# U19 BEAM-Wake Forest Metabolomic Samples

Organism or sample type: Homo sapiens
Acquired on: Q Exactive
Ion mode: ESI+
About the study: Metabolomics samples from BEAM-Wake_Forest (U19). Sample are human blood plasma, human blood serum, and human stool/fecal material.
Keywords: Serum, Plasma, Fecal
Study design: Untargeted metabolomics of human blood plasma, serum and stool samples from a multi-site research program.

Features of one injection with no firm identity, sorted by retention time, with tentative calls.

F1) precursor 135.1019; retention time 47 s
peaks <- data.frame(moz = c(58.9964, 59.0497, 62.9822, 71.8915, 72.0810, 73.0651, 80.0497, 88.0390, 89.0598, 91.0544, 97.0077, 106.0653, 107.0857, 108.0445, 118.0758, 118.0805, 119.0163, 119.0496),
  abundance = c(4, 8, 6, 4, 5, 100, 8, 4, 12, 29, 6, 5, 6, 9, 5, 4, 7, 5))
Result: Likely 2-(2-Ethoxyethoxy)ethanol, CCOCCOCCO (C6H14O3, [M+H]+). Class: Organooxygen compounds. This scan alone may not settle the call.
Structure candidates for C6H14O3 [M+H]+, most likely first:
- 2-(2-Ethoxyethoxy)ethanol, CCOCCOCCO (0.78)
- something else (0.22)
Peaks:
- 59.0497 = C3H7O+
- 73.0651 = C4H9O+
- 89.0598 = C4H9O2+

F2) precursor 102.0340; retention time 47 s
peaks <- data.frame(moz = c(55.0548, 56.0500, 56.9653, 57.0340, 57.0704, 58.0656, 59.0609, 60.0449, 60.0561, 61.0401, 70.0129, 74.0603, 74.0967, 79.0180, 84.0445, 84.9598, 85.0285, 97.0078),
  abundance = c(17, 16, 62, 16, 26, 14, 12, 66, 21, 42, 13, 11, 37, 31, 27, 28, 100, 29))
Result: Formula: undetermined. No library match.

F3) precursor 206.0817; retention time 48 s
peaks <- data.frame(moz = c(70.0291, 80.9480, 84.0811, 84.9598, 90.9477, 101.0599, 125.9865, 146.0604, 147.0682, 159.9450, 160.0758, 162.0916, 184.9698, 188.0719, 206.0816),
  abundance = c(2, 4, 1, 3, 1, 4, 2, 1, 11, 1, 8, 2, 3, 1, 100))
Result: Ion formula probably C11H12NO3+.
Structure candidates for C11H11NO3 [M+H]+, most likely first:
- 5-hydroxy-1,2-dimethylindole-3-carboxylic acid, Cc1c(C(=O)O)c2cc(O)ccc2n1C (0.08)
- 5-methoxy-3-methyl-1H-indole-2-carboxylic acid, COc1ccc2[nH]c(C(=O)O)c(C)c2c1 (0.06)
- something else (0.86)
Peaks:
- 70.0291 = C3H4NO+
- 101.0599 = C5H9O2+
- 146.0604 = C9H8NO+
- 147.0682 = C9H9NO+•
- 160.0758 = C10H10NO+
- 162.0916 = C10H12NO+
- 188.0719 = C11H10NO2+
- 206.0816 = C11H12NO3+ precursor

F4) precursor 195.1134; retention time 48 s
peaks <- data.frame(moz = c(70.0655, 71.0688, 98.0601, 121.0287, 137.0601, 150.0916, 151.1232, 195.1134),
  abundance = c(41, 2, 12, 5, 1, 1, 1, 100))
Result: [M+H]+ of C10H14N2O2; a weak lead is O=C1C2CCCN2C(=O)C2CCCN12 or something close to it.
Structure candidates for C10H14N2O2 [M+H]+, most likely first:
- O=C1C2CCCN2C(=O)C2CCCN12 (0.67)
- something else (0.33)
Peaks:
- 70.0655 = C4H8N+
- 98.0601 = C5H8NO+
- 121.0287 = C7H5O2+
- 195.1134 = C10H15N2O2+ precursor

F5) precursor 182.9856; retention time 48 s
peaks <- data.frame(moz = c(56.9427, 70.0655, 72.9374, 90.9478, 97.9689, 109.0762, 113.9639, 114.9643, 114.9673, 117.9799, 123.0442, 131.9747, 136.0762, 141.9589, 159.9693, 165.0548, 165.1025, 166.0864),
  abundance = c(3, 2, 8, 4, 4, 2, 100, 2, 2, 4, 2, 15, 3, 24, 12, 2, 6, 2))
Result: Likely inorganic or metal-containing ion.

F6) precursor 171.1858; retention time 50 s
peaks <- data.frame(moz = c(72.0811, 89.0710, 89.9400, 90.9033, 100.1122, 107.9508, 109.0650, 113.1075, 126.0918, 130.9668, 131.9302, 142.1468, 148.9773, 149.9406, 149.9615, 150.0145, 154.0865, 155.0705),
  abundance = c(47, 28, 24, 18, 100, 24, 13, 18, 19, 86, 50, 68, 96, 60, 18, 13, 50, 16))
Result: Ion formula probably C10H23N2+. This scan alone may not settle the call. Some main peaks are unassigned, so the spectrum may be mixed.

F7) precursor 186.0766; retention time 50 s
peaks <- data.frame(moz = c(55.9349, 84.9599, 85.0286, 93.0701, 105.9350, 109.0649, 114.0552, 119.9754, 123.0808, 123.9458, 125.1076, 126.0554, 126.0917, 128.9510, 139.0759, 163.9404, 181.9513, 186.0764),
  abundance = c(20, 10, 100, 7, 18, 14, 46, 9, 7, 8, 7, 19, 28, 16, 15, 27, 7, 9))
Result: Ion formula probably C8H12NO4+. The call may need more than this one scan.
Peaks:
- 85.0286 = C4H5O2+
- 93.0701 = C7H9+
- 109.0649 = C7H9O+
- 114.0552 = C5H8NO2+
- 126.0554 = C6H8NO2+
- 186.0764 = C8H12NO4+ precursor

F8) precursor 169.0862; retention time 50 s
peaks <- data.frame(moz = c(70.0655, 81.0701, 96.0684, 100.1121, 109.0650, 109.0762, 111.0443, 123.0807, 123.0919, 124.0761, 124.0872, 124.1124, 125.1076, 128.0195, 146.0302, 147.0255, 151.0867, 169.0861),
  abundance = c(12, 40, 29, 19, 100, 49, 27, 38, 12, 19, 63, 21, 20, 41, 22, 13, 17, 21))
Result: Losses from the precursor: CH2O2 to 123.0807, C2H4O2 to 109.0650. By mass alone: 124.0872 C6H10N3+, 124.0761 C7H10NO+, 123.0919 C7H11N2+, 123.0807 C8H11O+, 111.0443 C6H7O2+, 109.0762 C6H9N2+, 109.0650 C7H9O+, 81.0701 C6H9+. Formula: undetermined. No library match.
